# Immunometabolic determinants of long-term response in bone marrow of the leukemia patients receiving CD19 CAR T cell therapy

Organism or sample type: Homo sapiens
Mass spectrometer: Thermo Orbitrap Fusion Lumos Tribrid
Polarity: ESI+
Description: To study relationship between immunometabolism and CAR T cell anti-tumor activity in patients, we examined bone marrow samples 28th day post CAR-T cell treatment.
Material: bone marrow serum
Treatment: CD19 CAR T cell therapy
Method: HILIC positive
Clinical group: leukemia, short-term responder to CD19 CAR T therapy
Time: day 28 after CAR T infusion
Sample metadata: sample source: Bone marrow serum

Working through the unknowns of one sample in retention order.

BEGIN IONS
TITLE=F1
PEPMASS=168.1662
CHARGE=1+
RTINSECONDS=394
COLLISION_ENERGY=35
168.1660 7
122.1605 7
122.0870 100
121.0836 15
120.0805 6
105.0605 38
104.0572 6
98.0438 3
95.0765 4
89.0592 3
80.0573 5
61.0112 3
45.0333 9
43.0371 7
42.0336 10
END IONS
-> No annotation. The spectrum may be mixed.

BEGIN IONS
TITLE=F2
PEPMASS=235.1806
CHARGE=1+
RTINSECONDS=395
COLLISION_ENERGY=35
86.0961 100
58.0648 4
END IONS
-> Ion C14H23N2O+, likely [M+H]+ of C14H22N2O; structure open. Estimated probability 0.99.
Fragment ions: 86.0961 C5H12N+

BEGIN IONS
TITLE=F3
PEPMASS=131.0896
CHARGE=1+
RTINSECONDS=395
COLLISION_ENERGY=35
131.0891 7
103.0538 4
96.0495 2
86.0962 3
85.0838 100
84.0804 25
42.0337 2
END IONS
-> Composition C6H12NO2+; not identified further. The selected precursor is its M+1 isotope peak.

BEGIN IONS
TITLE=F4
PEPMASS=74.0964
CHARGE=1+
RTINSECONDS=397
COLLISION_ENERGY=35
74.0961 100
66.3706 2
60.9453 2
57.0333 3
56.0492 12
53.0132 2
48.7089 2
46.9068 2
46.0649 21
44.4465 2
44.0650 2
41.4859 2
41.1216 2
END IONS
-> Composition C4H12N+; not identified further. Likely class: Organonitrogen compounds. Estimated probability 0.98.
Fragment ions: 46.0649 C2H8N+; 74.0961 C4H12N+ precursor

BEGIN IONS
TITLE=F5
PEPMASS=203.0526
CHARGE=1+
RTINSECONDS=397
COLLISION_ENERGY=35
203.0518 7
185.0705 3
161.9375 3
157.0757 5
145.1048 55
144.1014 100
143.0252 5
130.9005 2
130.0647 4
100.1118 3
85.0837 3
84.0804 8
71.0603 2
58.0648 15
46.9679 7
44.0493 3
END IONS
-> Low-mass fragments fit 157.0757 C10H9N2+.

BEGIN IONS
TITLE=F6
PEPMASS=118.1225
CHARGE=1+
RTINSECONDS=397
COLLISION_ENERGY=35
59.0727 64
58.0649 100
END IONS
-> Ion C6H16NO+, likely [M+H]+ of C6H15NO; structure open. Estimated probability 0.79. The spectrum may be mixed.
Chance of each structure for C6H16NO [M]+: 2-methylcholine, CC(O)C[N+](C)(C)C (0.12); 3-hydroxypropyl(trimethyl)azanium, C[N+](C)(C)CCCO (0.04); none of these (0.84)
Fragment ions: 58.0649 C3H8N+

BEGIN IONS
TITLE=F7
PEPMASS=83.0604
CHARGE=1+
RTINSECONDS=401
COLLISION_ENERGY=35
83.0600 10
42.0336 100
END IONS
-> Composition C4H7N2+; not identified further. Estimated probability 0.99.
Fragment ions: 42.0336 C2H4N+; 83.0600 C4H7N2+ precursor

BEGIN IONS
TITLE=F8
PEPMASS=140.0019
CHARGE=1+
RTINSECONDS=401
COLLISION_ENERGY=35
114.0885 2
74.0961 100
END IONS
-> Likely inorganic or metal-containing ion. A better scan would help confirm this. Estimated probability 0.78. The spectrum may be mixed.

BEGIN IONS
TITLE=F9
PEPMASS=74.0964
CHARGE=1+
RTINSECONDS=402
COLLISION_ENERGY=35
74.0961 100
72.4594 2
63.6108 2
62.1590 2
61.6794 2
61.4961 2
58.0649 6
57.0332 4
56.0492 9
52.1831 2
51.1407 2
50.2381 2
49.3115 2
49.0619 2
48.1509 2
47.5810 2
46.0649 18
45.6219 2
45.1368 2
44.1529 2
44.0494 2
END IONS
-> Composition C4H12N+; not identified further.

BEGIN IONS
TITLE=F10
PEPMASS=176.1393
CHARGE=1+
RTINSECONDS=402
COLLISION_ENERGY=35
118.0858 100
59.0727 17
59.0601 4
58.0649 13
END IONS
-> Ion formula probably C7H18N3O2+. Estimated probability 0.84.
Fragment ions: 58.0649 C3H8N+; 59.0601 C2H7N2+; 118.0858 C5H12NO2+

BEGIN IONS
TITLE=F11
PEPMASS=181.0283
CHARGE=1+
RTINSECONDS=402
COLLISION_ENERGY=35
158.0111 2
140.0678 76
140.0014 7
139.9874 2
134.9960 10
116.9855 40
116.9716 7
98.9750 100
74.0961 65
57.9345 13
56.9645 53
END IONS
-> Likely inorganic or metal-containing ion. A better scan would help confirm this. Estimated probability 0.78.

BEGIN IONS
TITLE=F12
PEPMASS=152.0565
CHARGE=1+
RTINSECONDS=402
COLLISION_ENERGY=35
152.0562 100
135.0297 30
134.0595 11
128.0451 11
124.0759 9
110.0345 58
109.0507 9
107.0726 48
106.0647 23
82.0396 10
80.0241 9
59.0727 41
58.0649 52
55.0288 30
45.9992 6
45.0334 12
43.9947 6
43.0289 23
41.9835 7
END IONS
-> Composition C5H6N5O+; not identified further.

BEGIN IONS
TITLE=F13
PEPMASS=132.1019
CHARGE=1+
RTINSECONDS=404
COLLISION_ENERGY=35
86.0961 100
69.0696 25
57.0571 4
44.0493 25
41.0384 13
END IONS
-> Likely Leucine, CC(C)CC(N)C(=O)O or a close isomer (C6H13NO2, [M+H]+). Likely class: Carboxylic acids and derivatives. Estimated probability 0.78.
Chance of each structure for C6H13NO2 [M+H]+: Leucine, CC(C)CC(N)C(=O)O (0.41); none of these (0.59)
Fragment ions: 41.0384 C3H5+; 44.0493 C2H6N+; 69.0696 C5H9+; 86.0961 C5H12N+

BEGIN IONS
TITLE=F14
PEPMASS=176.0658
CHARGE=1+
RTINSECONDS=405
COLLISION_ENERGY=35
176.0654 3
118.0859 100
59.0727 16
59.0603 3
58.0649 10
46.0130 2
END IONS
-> No confident match or formula.

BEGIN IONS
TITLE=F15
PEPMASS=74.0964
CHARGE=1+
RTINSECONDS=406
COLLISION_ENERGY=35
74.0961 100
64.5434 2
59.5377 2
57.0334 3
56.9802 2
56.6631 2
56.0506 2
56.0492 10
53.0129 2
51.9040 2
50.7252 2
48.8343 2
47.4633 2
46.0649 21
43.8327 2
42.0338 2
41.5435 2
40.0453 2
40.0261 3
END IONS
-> Composition C4H12N+; not identified further. A better scan would help confirm this.

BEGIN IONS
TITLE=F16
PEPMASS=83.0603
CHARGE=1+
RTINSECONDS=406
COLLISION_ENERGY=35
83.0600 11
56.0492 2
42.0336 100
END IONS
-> Composition C4H7N2+; not identified further. Estimated probability 0.99.
Fragment ions: 42.0336 C2H4N+; 83.0600 C4H7N2+ precursor

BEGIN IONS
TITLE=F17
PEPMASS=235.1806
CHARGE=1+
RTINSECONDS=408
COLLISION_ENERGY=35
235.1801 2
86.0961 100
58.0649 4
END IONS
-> Ion C14H23N2O+, likely [M+H]+ of C14H22N2O; structure open. Estimated probability 0.99.
Fragment ions: 58.0649 C3H8N+; 86.0961 C5H12N+; 235.1801 C14H23N2O+ precursor

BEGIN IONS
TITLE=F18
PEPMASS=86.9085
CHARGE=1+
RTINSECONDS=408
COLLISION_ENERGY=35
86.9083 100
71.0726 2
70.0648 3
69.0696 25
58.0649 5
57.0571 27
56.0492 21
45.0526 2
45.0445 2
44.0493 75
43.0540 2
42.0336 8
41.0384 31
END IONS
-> Unassigned.

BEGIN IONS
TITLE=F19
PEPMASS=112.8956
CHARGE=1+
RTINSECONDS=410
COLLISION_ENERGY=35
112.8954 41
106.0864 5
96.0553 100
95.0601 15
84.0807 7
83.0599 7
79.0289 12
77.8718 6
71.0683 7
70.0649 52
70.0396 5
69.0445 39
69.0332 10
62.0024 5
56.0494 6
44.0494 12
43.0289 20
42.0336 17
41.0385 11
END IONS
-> Not annotated.
